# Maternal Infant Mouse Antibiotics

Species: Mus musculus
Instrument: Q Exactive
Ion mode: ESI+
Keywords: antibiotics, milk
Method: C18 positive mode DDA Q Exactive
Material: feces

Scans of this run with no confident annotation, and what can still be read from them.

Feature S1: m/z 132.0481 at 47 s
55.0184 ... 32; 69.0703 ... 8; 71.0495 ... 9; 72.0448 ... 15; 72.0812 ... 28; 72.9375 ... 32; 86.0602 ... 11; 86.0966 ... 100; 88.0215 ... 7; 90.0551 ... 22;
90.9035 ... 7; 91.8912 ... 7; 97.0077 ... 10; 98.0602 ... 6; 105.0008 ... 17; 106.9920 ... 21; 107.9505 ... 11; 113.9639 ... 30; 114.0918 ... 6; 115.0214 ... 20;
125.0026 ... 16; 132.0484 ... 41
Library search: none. Formula: undetermined. Neutral losses: NH3 to 115.0214. Small ions: 98.0602 C5H8NO+, 86.0602 C4H8NO+, 72.0812 C4H10N+, 72.0448 C3H6NO+, 71.0495 C4H7O+, 69.0703 C5H9+, 55.0184 C3H3O+.

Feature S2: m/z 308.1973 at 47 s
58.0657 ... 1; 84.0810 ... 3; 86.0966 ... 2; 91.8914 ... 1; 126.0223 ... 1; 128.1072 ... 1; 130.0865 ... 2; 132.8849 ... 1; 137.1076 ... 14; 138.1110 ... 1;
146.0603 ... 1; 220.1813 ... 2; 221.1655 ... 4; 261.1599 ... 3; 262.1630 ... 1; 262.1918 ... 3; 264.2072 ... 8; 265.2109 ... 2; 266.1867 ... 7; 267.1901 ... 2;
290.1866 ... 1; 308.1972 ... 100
Composition C16H26N3O3+; not identified further. This scan alone may not settle the call. Estimated probability 0.96.
Annotated peaks: 308.1972 precursor | 290.1866 C16H24N3O2+ (H2O lost) | 266.1867 C14H24N3O2+ (C2H2O lost) | 264.2072 C15H26N3O+ (CO2 lost) | 262.1918 C15H24N3O+ (CH2O2 lost) | 261.1599 C15H21N2O2+ (CH5NO lost) | 221.1655 C13H21N2O+ (C3H5NO2 lost) | 220.1813 C13H22N3+ (C3H4O3 lost) | 146.0603 C9H8NO+ | 137.1076 C8H13N2+ | 130.0865 C6H12NO2+ | 128.1072 C7H14NO+ | 86.0966 C5H12N+ | 84.0810 C5H10N+ | 58.0657 C3H8N+

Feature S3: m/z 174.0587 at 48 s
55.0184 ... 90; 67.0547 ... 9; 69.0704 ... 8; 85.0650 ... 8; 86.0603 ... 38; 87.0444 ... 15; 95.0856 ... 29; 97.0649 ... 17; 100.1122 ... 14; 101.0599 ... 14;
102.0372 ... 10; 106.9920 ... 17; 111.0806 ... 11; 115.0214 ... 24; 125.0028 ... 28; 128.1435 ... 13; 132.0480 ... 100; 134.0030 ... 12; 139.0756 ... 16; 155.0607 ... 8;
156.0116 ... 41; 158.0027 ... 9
Ion formula probably C7H12NO2S+. Estimated probability 0.54.
Structure candidates, most likely first: 3-(2-acetamidoethylsulfanyl)propanoic acid, CC(=O)NCCSCCC(=O)O as [M+H-H2O]+ 28% | S-(2-acetamidoethyl) prop-2-enethioate, C=CC(=O)SCCNC(C)=O as [M+H]+ 10% | CC(=O)NCCSC(=O)C(C)O as [M+H-H2O]+ (in silico) 3% | something else 59%
Annotated peaks: 132.0480 C5H10NOS+ (C2H2O lost) | 115.0214 C5H7OS+ (C2H5NO lost) | 111.0806 C7H11O+ (HNOS lost) | 102.0372 C4H8NS+ (C3H4O2 lost) | 101.0599 C5H9O2+ (C2H3NS lost) | 97.0649 C6H9O+ (CH3NOS lost) | 95.0856 C7H11+ (HNO2S lost) | 87.0444 C4H7O2+ (C3H5NS lost) | 86.0603 C4H8NO+ (C3H4OS lost) | 85.0650 C5H9O+ (C2H3NOS lost) | 69.0704 C5H9+ | 67.0547 C5H7+ | 55.0184 C3H3O+

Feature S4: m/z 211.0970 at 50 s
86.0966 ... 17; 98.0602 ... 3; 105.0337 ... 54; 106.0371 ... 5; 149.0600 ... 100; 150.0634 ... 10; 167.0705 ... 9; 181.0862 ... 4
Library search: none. Formula: undetermined. Small ions: 167.0705 C9H11O3+.

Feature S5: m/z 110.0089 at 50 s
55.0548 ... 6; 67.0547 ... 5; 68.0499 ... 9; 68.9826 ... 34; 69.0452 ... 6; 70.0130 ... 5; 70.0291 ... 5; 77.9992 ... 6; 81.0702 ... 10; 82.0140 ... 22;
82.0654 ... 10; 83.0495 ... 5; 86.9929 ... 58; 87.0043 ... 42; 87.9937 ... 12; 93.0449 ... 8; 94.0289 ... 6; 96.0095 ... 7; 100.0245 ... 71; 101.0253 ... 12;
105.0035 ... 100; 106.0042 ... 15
Reads as magnesium adduct ion (MgC3H4NO2+). Estimated probability 0.79.

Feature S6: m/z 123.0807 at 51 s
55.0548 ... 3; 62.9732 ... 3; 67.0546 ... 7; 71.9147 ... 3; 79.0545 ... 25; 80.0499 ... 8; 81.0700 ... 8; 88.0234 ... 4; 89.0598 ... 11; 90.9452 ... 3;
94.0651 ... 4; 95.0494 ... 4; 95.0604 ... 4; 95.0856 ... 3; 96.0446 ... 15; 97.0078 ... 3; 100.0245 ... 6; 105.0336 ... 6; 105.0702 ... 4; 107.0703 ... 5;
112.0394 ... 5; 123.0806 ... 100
Composition C8H11O+; not identified further.

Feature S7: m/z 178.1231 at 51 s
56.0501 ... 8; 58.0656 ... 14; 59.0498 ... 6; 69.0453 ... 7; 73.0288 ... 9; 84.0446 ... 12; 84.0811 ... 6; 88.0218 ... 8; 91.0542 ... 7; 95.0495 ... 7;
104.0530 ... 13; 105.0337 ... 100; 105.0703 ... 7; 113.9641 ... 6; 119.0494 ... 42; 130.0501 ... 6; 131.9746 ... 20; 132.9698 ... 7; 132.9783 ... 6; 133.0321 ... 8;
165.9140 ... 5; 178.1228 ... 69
Ion formula probably C11H16NO+. Estimated probability 0.66.
Structure candidates for C11H16NO [M]+, most likely first: trimethyl(phenacyl)azanium, C[N+](C)(C)CC(=O)c1ccccc1 10% | something else 90%
Annotated peaks: 178.1228 precursor | 119.0494 C8H7O+ (C3H9N lost) | 105.0703 C8H9+ (C3H7NO lost) | 105.0337 C7H5O+ (C4H11N lost) | 95.0495 C6H7O+ (C5H9N lost) | 91.0542 C7H7+ (C4H9NO lost) | 84.0811 C5H10N+ (C6H6O lost) | 84.0446 C4H6NO+ (C7H10 lost) | 59.0498 C3H7O+ | 58.0656 C3H8N+ | 56.0501 C3H6N+

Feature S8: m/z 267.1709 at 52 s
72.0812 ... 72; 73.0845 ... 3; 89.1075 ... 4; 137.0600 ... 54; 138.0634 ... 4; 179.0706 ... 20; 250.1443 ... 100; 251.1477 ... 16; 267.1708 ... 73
[M+H]+ of C14H22N2O3, probably COc1cc(CCC(=O)NCCCCN)ccc1O. Likely class: Phenols. Estimated probability 0.76.
Structure candidates for C14H22N2O3 [M+H]+, most likely first: COc1cc(CCC(=O)NCCCCN)ccc1O 76% | something else 24%
Annotated peaks: 267.1708 precursor | 250.1443 C14H20NO3+ (NH3 lost) | 179.0706 C10H11O3+ (piece *C(=O)CCc1ccc(O)c(OC)c1) | 137.0600 C8H9O2+ (piece *Cc1ccc(O)c(OC)c1) | 72.0812 C4H10N+ (piece *CCCCN)

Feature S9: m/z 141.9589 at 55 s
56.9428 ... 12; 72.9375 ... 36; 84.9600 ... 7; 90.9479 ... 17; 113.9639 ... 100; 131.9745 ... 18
Reads as inorganic or metal-containing ion. Estimated probability 0.80.

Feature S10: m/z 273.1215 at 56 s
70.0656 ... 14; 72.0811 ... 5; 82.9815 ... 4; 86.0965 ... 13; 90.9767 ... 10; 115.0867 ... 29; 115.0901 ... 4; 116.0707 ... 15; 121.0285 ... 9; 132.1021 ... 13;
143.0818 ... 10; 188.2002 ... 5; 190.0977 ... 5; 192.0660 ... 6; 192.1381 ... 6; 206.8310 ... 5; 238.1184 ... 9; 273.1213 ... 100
C13H18N2NaO3+; most likely C13H18N2O3 as [M+Na]+. No structure assigned. Estimated probability 0.70.
Annotated peaks: 273.1213 precursor | 192.1381 C12H18NO+ (CNNaO2 lost) | 192.0660 C10H10NO3+ (C3H8NNa lost) | 143.0818 C6H11N2O2+ | 132.1021 C6H14NO2+ | 121.0285 C7H5O2+ | 116.0707 C5H10NO2+ | 115.0867 C5H11N2O+ | 86.0965 C5H12N+ | 72.0811 C4H10N+ | 70.0656 C4H8N+

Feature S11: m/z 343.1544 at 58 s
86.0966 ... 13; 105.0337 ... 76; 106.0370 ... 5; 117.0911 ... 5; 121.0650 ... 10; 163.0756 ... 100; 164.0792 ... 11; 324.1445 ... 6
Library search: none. Formula: undetermined. Small ions: 121.0650 C8H9O+, 86.0966 C5H12N+.

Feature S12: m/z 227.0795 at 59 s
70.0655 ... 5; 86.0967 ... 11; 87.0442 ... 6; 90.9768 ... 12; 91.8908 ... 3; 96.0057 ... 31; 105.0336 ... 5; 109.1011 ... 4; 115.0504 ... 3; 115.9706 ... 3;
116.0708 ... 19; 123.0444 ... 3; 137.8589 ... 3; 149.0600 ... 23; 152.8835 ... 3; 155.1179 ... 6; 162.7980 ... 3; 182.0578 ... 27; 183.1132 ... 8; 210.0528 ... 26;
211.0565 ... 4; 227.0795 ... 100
[M+Na]+ of C11H12N2O2; best candidate, uncertain: Tryptophan, NC(Cc1c[nH]c2ccccc12)C(=O)O. Likely class: Indoles and derivatives. Estimated probability 0.70.
Structure candidates for C11H12N2O2 [M+Na]+, most likely first: Tryptophan, NC(Cc1c[nH]c2ccccc12)C(=O)O 70% | Isotryptophan, NC(Cc1cc2ccccc2[nH]1)C(=O)O 4% | something else 26%
Annotated peaks: 227.0795 precursor | 210.0528 C11H9NNaO2+ (NH3 lost) | 182.0578 C10H9NNaO+ (CH3NO lost) | 149.0600 C9H9O2+ (C2H3N2Na lost) | 123.0444 C7H7O2+ | 116.0708 C5H10NO2+ | 115.0504 C4H7N2O2+ | 105.0336 C7H5O+ | 96.0057 C2H3NNaO2+ | 87.0442 C4H7O2+ | 70.0655 C4H8N+

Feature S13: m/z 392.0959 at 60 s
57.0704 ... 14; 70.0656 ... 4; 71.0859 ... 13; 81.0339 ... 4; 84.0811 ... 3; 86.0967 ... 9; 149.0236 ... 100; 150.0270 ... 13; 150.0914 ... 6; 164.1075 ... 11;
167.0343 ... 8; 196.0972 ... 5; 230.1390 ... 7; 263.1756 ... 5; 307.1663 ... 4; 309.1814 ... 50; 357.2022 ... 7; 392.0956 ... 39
Ion formula probably C16H19NNaO9+. This ion alone may not settle the call. Estimated probability 0.67.
Annotated peaks: 392.0956 precursor | 196.0972 C10H14NO3+ | 167.0343 C8H7O4+ | 164.1075 C10H14NO+ | 150.0914 C9H12NO+ | 149.0236 C8H5O3+ | 86.0967 C5H12N+ | 81.0339 C5H5O+ | 71.0859 C5H11+ | 70.0656 C4H8N+ | 57.0704 C4H9+

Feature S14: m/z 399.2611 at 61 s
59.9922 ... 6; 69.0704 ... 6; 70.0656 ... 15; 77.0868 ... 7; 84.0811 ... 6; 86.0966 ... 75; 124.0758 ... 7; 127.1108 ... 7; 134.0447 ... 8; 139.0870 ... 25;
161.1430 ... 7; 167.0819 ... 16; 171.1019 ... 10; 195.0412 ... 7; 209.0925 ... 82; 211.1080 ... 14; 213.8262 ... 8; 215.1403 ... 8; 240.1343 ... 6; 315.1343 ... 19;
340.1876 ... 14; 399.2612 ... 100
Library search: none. Tentative formulas, best first: C19H35N4O5+ (score 0.14, explains 76%). Neutral losses: C3H9N to 340.1876. Small ions: 171.1019 C9H15O3+, 167.0819 C8H11N2O2+, 139.0870 C7H11N2O+, 124.0758 C7H10NO+, 86.0966 C5H12N+, 84.0811 C5H10N+, 70.0656 C4H8N+, 69.0704 C5H9+.

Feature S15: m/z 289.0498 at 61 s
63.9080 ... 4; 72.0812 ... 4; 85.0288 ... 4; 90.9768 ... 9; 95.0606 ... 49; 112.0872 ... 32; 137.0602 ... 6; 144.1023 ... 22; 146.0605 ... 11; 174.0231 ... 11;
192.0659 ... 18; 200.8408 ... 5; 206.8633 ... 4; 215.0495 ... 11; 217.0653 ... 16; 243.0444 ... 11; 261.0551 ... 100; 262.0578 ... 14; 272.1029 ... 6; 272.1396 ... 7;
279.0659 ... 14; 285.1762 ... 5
Ion formula probably C10H13N2O6S+. This scan alone may not settle the call. Estimated probability 0.70.
Structure candidates for C10H9NO6S [M+NH4]+, most likely first: O=C(O)Cc1c[nH]c2ccc(OS(=O)(=O)O)cc12 37% | something else 63%
Annotated peaks: 261.0551 C9H13N2O5S+ (CO lost) | 243.0444 C9H11N2O4S+ (CH2O2 lost) | 217.0653 C8H13N2O3S+ (C2O3 lost) | 215.0495 C8H11N2O3S+ (C2H2O3 lost) | 192.0659 C10H10NO3+ (H3NO3S lost) | 174.0231 C6H8NO3S+ | 146.0605 C9H8NO+ | 137.0602 C8H9O2+ | 95.0606 C5H7N2+ | 85.0288 C4H5O2+ | 72.0812 C4H10N+

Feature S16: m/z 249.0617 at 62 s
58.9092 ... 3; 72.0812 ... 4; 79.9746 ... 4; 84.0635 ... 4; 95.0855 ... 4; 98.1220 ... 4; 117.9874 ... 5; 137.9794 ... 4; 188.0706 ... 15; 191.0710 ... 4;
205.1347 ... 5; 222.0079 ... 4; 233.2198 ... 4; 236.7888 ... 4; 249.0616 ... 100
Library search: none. Formula: undetermined. Small ions: 95.0855 C7H11+.

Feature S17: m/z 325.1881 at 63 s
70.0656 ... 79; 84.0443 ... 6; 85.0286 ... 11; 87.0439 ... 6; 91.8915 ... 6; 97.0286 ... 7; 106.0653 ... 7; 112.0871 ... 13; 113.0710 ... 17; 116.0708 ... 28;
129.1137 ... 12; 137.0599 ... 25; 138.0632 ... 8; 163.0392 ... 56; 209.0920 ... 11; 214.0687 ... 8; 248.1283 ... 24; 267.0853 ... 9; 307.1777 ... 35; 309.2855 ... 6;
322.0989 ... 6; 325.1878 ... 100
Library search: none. Tentative formulas, best first: C15H25N4O4+ (score 0.60, explains 83%). If right, neutral C15H24N4O4, [M+H]+. Under C15H25N4O4+: fragments: 307.1777 C15H23N4O3+, 248.1283 C14H18NO3+, 209.0920 C10H13N2O3+, 163.0392 C9H7O3+, 137.0599 C8H9O2+, 129.1137 C5H13N4+, 116.0708 C5H10NO2+, 113.0710 C5H9N2O+, 112.0871 C5H10N3+, 106.0653 C7H8N+, 97.0286 C5H5O2+, 87.0439 C4H7O2+, 85.0286 C4H5O2+, 84.0443 C4H6NO+, 70.0656 C4H8N+. Neutral losses: H2O to 307.1777.

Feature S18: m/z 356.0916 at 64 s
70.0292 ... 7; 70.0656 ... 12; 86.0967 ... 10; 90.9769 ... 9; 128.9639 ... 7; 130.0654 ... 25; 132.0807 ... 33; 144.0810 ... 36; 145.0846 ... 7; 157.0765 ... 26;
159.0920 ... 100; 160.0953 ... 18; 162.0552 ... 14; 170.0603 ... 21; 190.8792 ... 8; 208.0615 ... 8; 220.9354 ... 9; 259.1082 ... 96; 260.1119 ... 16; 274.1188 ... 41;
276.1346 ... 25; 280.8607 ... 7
C14H18N3O6S+; most likely C14H17N3O6S as [M+H]+. No structure assigned. Likely class: Carboxylic acids and derivatives. Estimated probability 0.82.
Structure candidates for C14H17N3O6S [M+H]+, most likely first: NC(Cc1c[nH]c2ccccc12)C(=O)NC(CS(=O)(=O)O)C(=O)O (in silico) 17% | something else 83%
Annotated peaks: 276.1346 C14H18N3O3+ (SO3 lost) | 274.1188 C14H16N3O3+ (H2O3S lost) | 259.1082 C14H15N2O3+ (H3NO3S lost) | 208.0615 C10H10NO4+ | 162.0552 C9H8NO2+ | 159.0920 C10H11N2+ | 157.0765 C10H9N2+ | 144.0810 C10H10N+ | 132.0807 C9H10N+ | 130.0654 C9H8N+ | 128.9639 C4HO3S+ | 86.0967 C5H12N+ | 70.0656 C4H8N+ | 70.0292 C3H4NO+

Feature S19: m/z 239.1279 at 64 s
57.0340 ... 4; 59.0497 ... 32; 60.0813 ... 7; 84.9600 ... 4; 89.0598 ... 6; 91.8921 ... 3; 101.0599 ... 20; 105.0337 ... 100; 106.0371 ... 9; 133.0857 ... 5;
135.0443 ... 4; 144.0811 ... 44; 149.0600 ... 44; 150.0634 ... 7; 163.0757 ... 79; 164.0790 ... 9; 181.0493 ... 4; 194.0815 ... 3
Ion formula probably C13H19O4+. Estimated probability 0.71.
Annotated peaks: 181.0493 C9H9O4+ (C4H10 lost) | 163.0757 C10H11O2+ (C3H8O2 lost) | 149.0600 C9H9O2+ (C4H10O2 lost) | 133.0857 C6H13O3+ | 105.0337 C7H5O+ | 101.0599 C5H9O2+ | 89.0598 C4H9O2+ | 59.0497 C3H7O+

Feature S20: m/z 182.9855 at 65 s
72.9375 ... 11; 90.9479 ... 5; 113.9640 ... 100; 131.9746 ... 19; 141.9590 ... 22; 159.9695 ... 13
Reads as inorganic or metal-containing ion. Estimated probability 0.80.

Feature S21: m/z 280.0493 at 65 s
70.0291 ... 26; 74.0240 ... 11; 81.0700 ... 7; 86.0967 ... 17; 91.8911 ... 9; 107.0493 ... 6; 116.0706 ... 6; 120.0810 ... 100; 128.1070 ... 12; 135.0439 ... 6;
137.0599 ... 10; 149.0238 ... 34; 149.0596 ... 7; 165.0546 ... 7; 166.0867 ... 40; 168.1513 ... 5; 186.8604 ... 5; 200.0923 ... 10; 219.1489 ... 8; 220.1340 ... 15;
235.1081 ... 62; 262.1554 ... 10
Ion formula probably C9H14NO7S+. This scan alone may not settle the call. Estimated probability 0.80.
Annotated peaks: 200.0923 C9H14NO4+ (SO3 lost) | 149.0596 C9H9O2+ | 149.0238 C8H5O3+ | 137.0599 C8H9O2+ | 135.0439 C8H7O2+ | 107.0493 C7H7O+ | 81.0700 C6H9+

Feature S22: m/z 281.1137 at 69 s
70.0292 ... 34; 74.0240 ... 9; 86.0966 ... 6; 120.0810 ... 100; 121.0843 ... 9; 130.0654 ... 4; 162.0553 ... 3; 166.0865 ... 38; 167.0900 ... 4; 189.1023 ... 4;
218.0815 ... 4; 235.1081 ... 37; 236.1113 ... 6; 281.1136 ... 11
[M+H]+ of C13H16N2O5; best candidate, uncertain: beta-aspartyl-phenylalanine, NC(CC(=O)NC(Cc1ccccc1)C(=O)O)C(=O)O. Estimated probability 0.62.
Structure candidates for C13H16N2O5 [M+H]+, most likely first: beta-aspartyl-phenylalanine, NC(CC(=O)NC(Cc1ccccc1)C(=O)O)C(=O)O 62% | Asp-Phe, NC(CC(=O)O)C(=O)NC(Cc1ccccc1)C(=O)O 5% | something else 33%
Annotated peaks: 281.1136 precursor | 235.1081 C12H15N2O3+ (CH2O2 lost) | 189.1023 C11H13N2O+ (C2H4O4 lost) | 166.0865 C9H12NO2+ | 120.0810 C8H10N+ | 86.0966 C5H12N+ | 74.0240 C2H4NO2+ | 70.0292 C3H4NO+
